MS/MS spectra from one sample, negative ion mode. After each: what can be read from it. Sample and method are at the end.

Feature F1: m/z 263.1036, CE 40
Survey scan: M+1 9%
145.0612 ... 100 = C5H9N2O3-; 131.0715 ... 54 = C6H11O3-; 118.9665 ... 25; 127.0515 ... 25 = C5H7N2O2-; 172.9411 ... 24; 144.9458 ... 22; 224.2423 ... 14
Result: [M-H]- of C13H16N2O4; a weak lead is Phenylacetylglutamine, NC(=O)CCC(NC(=O)Cc1ccccc1)C(=O)O or something close to it. Class: Carboxylic acids and derivatives. tR 8.0 min.
Candidates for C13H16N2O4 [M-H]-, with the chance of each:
- Phenylacetylglutamine, NC(=O)CCC(NC(=O)Cc1ccccc1)C(=O)O 0.35
- Phenylacetylisoglutamine, NC(=O)C(CCC(=O)O)NC(=O)Cc1ccccc1 0.04
- other 0.61

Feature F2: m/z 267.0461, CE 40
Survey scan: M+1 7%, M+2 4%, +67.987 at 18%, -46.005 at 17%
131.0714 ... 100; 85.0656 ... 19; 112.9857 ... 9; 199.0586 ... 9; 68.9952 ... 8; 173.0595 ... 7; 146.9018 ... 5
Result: Tentative formulas, best first: C9H16O5PS- 0.30. tR 8.0 min.

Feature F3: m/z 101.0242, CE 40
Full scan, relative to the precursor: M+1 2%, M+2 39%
72.9927 ... 100 = C2HO3- (loss of C2H4); 73.0289 ... 13 = C3H5O2- (loss of CO); 101.0244 ... 9 = precursor; 55.0180 ... 6 = C3H3O- (loss of CH2O2); 73.9962 ... 6; 90.0491 ... 6
Result: Tentative composition C4H5O3-. tR 8.0 min.

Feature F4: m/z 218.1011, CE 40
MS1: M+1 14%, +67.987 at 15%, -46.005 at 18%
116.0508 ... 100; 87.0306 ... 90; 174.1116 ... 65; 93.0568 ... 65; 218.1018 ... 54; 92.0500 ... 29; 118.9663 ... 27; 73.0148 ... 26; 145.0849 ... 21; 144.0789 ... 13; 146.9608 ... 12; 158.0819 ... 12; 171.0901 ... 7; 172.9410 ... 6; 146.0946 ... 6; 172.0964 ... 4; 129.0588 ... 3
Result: Neutral losses: CO2 to 174.1116. tR 8.1 min.

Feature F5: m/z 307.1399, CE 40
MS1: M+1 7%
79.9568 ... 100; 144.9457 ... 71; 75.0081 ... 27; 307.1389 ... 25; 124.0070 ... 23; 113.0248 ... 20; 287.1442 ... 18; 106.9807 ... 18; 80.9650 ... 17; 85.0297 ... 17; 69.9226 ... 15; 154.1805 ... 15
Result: Not annotated. tR 8.1 min.

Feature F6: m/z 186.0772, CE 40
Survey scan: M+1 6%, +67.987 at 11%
142.0872 ... 100 = C7H12NO2- (loss of CO2); 107.0502 ... 90 = C7H7O- (loss of CH5NO3); 74.0131 ... 23; 135.8449 ... 21; 79.9565 ... 20; 161.8796 ... 19
Result: Likely formula C8H13NO4 ([M-H]-, ion C8H12NO4-). tR 8.4 min.

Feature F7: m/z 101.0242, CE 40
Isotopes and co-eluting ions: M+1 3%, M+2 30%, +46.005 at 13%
72.9928 ... 100 = C2HO3- (loss of C2H4); 101.0243 ... 39 = precursor; 73.0287 ... 35 = C3H5O2- (loss of CO); 59.0132 ... 34 = C2H3O2- (loss of C2H2O); 61.9875 ... 24
Result: Tentative composition C4H5O3-. tR 8.5 min.

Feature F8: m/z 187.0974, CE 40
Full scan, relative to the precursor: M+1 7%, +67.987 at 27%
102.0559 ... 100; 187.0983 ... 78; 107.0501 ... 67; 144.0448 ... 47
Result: Tentative composition C9H15O4-. Much of the strong signal is not assigned to this ion. tR 8.5 min.

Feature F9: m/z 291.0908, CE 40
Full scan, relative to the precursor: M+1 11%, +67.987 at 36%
79.9573 ... 100; 80.9650 ... 63 = HO3S-; 207.9469 ... 21; 188.5355 ... 20; 131.4434 ... 19; 50.5432 ... 18; 83.5166 ... 18; 156.3160 ... 17; 69.3623 ... 17
Result: Likely formula C12H20O6S ([M-H]-, ion C12H19O6S-). tR 9.0 min.
Candidates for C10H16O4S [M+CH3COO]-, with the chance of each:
- Camphorsulfonic acid, CC1(C)C2CCC1(CS(=O)(=O)O)C(=O)C2 0.11
- other 0.89

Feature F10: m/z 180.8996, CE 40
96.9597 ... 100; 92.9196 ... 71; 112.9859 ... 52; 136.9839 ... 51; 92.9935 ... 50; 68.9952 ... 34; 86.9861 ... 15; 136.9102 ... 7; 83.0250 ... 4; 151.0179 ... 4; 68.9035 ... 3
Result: Reads as inorganic or metal-containing ion. The spectrum may be mixed. tR 9.1 min.

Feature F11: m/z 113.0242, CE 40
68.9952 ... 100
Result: Likely formula C5H6O3 ([M-H]-, ion C5H5O3-). Much of the strong signal is not assigned to this ion. The spectrum may be mixed. tR 9.1 min.

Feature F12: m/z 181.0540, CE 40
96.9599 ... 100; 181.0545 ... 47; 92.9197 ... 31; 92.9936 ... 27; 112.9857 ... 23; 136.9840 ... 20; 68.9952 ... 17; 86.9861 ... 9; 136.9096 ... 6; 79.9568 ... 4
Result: Likely formula C6H14O4S ([M-H]-, ion C6H13O4S-). The spectrum may be mixed. tR 9.2 min.

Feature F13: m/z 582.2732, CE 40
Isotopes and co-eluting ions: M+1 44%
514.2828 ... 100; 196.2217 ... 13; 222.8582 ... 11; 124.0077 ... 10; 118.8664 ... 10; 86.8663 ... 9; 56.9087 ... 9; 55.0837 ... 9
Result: Tentative formulas, best first: C29H44NO9S- 0.14. tR 9.3 min.

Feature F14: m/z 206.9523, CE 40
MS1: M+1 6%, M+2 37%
126.9959 ... 100 = C6H4ClO- (loss of SO3); 206.9520 ... 22 = precursor
Result: Likely formula C6H5ClO4S ([M-H]-, ion C6H4ClO4S-). tR 9.3 min.

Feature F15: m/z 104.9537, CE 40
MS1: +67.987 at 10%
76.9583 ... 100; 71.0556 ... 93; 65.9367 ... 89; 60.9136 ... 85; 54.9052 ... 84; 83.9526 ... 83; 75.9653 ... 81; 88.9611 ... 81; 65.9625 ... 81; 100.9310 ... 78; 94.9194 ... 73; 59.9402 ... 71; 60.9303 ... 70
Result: Reads as inorganic or metal-containing ion. tR 9.3 min.

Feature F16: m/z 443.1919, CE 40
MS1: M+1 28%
443.1946 ... 100 = precursor; 71.0132 ... 42 = C3H3O2-; 113.0241 ... 28 = C5H5O3-; 85.0292 ... 26 = C4H5O2-
Result: Likely formula C21H32O10 ([M-H]-, ion C21H31O10-). tR 9.4 min.
Candidates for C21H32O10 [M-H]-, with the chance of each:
- dihydrophaseic acid 4-O-glucoside, CC(C=CC1(O)C2(C)COC1(C)CC(OC1OC(CO)C(O)C(O)C1O)C2)=CC(=O)O 0.47
- CC1CCC2C(C)C(OC3OC(C(=O)O)C(O)C(O)C3O)OC3OC4(C)CCC1C32O4 0.05
- other 0.48

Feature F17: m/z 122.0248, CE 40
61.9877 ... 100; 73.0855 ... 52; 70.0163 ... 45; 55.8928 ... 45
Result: Composition C6H4NO2-; not identified further. The spectrum may be mixed. tR 9.4 min.

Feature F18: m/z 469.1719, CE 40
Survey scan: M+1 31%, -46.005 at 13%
113.0248 ... 100 = C5H5O3-; 85.0291 ... 81 = C4H5O2-; 71.0132 ... 50 = C3H3O2-; 94.8187 ... 41; 78.6880 ... 39; 79.3489 ... 38
Result: Composition C22H29O11-; not identified further. tR 9.8 min.

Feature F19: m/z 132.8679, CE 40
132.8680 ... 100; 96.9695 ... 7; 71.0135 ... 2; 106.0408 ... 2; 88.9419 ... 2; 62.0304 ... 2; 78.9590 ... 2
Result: No annotation. tR 9.9 min.

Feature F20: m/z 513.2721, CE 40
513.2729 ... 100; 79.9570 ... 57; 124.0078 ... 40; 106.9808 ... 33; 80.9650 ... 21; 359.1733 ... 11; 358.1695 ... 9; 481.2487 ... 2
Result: Likely formula C26H43NO7S ([M-H]-, ion C26H42NO7S-). The selected precursor is its M+1 isotope peak. tR 10.0 min.

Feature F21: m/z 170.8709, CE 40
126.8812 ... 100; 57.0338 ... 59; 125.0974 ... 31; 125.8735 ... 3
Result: Reads as inorganic or metal-containing ion. The spectrum may be mixed. tR 10.0 min.

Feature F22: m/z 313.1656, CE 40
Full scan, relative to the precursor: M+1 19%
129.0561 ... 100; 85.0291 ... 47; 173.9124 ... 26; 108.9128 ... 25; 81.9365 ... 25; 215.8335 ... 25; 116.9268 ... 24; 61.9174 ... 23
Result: Tentative composition C16H25O6-. Much of the strong signal is not assigned to this ion. tR 10.4 min.

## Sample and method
Sample origin: Canis lupus familiaris
MS platform: Thermo Q Exactive Orbitrap
Preparation in this study: Serum (100 µL) precipitated with 8:1:1 acetonitrile:methanol:acetone, dried, reconstituted in 0.1% formic acid; reversed-phase C18-PFP UHPLC, Q Exactive Orbitrap, positive and negative ESI separate injections.
Material: serum
Sample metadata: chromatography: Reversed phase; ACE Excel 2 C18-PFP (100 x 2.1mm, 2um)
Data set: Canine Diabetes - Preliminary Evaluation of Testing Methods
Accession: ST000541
